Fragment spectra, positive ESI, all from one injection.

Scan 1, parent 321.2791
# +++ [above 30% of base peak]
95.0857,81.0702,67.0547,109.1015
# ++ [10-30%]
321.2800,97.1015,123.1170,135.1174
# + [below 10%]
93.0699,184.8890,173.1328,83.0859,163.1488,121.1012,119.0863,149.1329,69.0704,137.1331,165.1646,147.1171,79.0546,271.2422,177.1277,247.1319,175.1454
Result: A weak lead: FA 20:2;O methyl ester, C21H38O3, [M+H-H2O]+. Confidence 0.83. Eluted at 539 s.
Peaks:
  321.2800 = precursor
  271.2422 = C20H31+ (loss of CH6O2)
  177.1277 = C12H17O+
  173.1328 = C13H17+
  165.1646 = C12H21+
  163.1488 = C12H19+
  149.1329 = C11H17+
  147.1171 = C11H15+
  137.1331 = C10H17+
  135.1174 = C10H15+
  123.1170 = C9H15+
  121.1012 = C9H13+
  119.0863 = C9H11+
  109.1015 = C8H13+
  97.1015 = C7H13+
  95.0857 = C7H11+
  93.0699 = C7H9+
  83.0859 = C6H11+
  81.0702 = C6H9+
  79.0546 = C6H7+
  69.0704 = C5H9+
  67.0547 = C5H7+

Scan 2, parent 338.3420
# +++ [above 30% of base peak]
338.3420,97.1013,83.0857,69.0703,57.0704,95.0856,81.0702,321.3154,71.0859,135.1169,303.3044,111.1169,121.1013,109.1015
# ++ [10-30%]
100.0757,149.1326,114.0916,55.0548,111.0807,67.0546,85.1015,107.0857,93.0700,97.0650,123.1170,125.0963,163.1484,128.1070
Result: C22H44NO+; most likely C22H43NO as [M+H]+. No structure assigned. Class: Fatty Acyls. Confidence 0.95. Eluted at 539 s.
Peaks:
  338.3420 = precursor
  321.3154 = C22H41O+ (loss of NH3)
  303.3044 = C22H39+ (loss of H2O + NH3)
  163.1484 = C12H19+
  149.1326 = C11H17+
  135.1169 = C10H15+
  128.1070 = C7H14NO+
  125.0963 = C8H13O+
  123.1170 = C9H15+
  121.1013 = C9H13+
  114.0916 = C6H12NO+
  111.1169 = C8H15+
  111.0807 = C7H11O+
  109.1015 = C8H13+
  107.0857 = C8H11+
  100.0757 = C5H10NO+
  97.1013 = C7H13+
  97.0650 = C6H9O+
  95.0856 = C7H11+
  93.0700 = C7H9+
  85.1015 = C6H13+
  83.0857 = C6H11+
  81.0702 = C6H9+
  71.0859 = C5H11+
  69.0703 = C5H9+
  67.0546 = C5H7+
  57.0704 = C4H9+
  55.0548 = C4H7+

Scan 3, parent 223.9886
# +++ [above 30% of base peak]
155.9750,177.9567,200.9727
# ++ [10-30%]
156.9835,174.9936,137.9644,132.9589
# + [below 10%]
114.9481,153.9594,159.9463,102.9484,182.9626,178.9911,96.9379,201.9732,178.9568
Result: Reads as inorganic or metal-containing ion. Confidence 0.80. Eluted at 542 s.

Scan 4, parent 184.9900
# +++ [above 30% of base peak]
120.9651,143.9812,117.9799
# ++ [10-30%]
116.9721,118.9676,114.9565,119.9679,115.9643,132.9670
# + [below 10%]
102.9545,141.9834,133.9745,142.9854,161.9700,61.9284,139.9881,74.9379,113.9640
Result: Reads as inorganic or metal-containing ion. Confidence 0.80. Eluted at 542 s.

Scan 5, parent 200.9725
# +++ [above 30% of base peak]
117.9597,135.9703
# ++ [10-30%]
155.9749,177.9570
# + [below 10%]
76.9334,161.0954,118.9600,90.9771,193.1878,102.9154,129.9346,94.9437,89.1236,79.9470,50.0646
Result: Reads as inorganic or metal-containing ion. Confidence 0.80. Eluted at 545 s.

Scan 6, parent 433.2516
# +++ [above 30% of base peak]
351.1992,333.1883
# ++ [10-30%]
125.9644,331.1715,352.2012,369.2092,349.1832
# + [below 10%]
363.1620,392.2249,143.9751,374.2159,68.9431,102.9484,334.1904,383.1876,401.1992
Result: Candidate ion formulas, none certain: C24H37N2O3S+ (55% of fragment height). Eluted at 531 s.

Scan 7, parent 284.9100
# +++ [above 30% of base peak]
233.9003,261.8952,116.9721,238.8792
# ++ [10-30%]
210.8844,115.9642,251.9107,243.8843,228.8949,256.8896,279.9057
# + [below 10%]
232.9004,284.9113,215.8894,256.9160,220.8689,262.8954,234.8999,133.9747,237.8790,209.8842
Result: Reads as inorganic or metal-containing ion. Confidence 0.80. Eluted at 543 s.

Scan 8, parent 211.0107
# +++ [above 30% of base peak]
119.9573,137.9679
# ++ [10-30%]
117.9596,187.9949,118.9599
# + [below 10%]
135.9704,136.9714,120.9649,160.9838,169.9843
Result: Reads as inorganic or metal-containing ion. Confidence 0.80. Eluted at 537 s.

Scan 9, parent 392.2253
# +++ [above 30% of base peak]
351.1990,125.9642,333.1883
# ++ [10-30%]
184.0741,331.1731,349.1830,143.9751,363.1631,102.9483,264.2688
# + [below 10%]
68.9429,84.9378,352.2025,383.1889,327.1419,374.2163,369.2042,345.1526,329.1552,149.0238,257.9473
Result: Candidate ion formulas, none certain: C22H34NO3S+ (59% of fragment height). The first would be C22H33NO3S as [M+H]+. If C22H34NO3S+: fragments: 374.2163 C22H32NO2S+, 351.1990 C20H31O3S+, 349.1830 C20H29O3S+, 333.1883 C20H29O2S+, 331.1731 C20H27O2S+, 143.9751 C4H2NO3S+, 125.9642 C4NO2S+. Eluted at 531 s.

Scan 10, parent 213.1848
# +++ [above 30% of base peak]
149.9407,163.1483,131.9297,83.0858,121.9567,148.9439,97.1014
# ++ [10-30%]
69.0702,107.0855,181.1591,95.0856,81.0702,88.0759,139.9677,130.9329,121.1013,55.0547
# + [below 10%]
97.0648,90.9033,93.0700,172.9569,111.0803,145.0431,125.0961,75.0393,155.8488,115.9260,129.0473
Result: The ion is C13H25O2+. Eluted at 530 s.

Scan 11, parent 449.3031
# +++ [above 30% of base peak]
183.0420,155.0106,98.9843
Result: Tentative composition C23H46O6P+. This scan alone may not settle the call. Confidence 0.69. Eluted at 529 s.
Peaks:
  183.0420 = C5H12O5P+
  155.0106 = C3H8O5P+
  98.9843 = H4O4P+

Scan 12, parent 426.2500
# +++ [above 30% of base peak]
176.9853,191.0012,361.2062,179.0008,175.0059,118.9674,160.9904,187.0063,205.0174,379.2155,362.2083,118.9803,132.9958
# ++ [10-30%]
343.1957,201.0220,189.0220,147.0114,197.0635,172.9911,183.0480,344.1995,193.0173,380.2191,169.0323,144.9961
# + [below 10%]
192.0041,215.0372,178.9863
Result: Likely calcium adduct ion: CaC17H39N4O4Na+. Confidence 0.57. Eluted at 529 s.

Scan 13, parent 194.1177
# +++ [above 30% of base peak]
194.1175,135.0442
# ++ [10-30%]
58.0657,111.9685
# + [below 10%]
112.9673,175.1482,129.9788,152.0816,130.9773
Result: The ion is C11H16NO2+. This scan alone may not settle the call. Confidence 0.97. Eluted at 532 s.
Chance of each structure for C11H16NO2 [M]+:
  (4-carboxyphenyl)methyl-trimethylazanium, C[N+](C)(C)Cc1ccc(C(=O)O)cc1 47%
  not listed 53%
Peaks:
  194.1175 = precursor
  135.0442 = C8H7O2+ (loss of C3H9N)
  58.0657 = C3H8N+

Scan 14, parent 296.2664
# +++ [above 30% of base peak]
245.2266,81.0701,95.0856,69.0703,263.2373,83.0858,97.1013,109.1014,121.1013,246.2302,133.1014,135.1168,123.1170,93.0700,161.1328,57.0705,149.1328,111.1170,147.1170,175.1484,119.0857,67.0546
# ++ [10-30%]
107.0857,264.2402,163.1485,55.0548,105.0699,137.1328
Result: Probably FA 18:2 methyl ester, C19H34O2, as [M+H]+. The selected precursor is its M+1 isotope peak. Confidence 0.75. Eluted at 533 s.

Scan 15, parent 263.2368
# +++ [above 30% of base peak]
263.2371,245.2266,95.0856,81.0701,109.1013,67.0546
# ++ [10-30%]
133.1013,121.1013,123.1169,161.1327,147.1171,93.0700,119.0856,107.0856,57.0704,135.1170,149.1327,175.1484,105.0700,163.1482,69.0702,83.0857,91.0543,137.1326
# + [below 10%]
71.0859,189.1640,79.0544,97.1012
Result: The ion is C18H31O+. Class: Fatty Acyls. Confidence 1.00. Eluted at 529 s.
Peaks:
  263.2371 = precursor
  245.2266 = C18H29+ (loss of H2O)
  189.1640 = C14H21+ (loss of C4H10O)
  175.1484 = C13H19+ (loss of C5H12O)
  163.1482 = C12H19+
  161.1327 = C12H17+
  149.1327 = C11H17+
  147.1171 = C11H15+
  137.1326 = C10H17+
  135.1170 = C10H15+
  133.1013 = C10H13+
  123.1169 = C9H15+
  121.1013 = C9H13+
  119.0856 = C9H11+
  109.1013 = C8H13+
  107.0856 = C8H11+
  105.0700 = C8H9+
  97.1012 = C7H13+
  95.0856 = C7H11+
  93.0700 = C7H9+
  91.0543 = C7H7+
  83.0857 = C6H11+
  81.0701 = C6H9+
  79.0544 = C6H7+
  71.0859 = C5H11+
  69.0702 = C5H9+
  67.0546 = C5H7+
  57.0704 = C4H9+

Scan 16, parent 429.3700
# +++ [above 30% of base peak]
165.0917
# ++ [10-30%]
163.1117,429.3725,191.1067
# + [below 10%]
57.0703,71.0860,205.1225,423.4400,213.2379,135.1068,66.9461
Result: By mass alone: 165.0917 C10H13O2+, 163.1117 C11H15O+, 71.0860 C5H11+, 57.0703 C4H9+. Candidate ion formulas, none certain: C24H49N2O4+ (73% of fragment height); C27H50NaO2+ (73% of fragment height). Eluted at 536 s.

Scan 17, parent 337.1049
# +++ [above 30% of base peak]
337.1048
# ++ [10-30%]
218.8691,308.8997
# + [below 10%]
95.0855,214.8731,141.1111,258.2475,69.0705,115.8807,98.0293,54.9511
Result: Tentative composition C18H18NaO5+. This scan alone may not settle the call. Eluted at 538 s.

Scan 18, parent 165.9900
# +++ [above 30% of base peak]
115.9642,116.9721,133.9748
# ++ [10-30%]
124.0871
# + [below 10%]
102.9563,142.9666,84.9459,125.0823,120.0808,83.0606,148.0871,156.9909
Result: Reads as inorganic or metal-containing ion. Confidence 0.80. Eluted at 524 s.

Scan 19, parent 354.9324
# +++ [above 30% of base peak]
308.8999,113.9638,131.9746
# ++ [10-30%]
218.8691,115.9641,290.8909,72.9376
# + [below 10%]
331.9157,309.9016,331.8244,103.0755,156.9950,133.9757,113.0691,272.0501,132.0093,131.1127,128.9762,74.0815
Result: Reads as inorganic or metal-containing ion. Confidence 0.80. Eluted at 541 s.

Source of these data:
Species: Mus musculus
MS platform: Q Exactive
Method: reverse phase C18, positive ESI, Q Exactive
Material: ileum
Extract: methanol-water (1:1)
Dataset: ABX 3D Mouse Plates 1-16
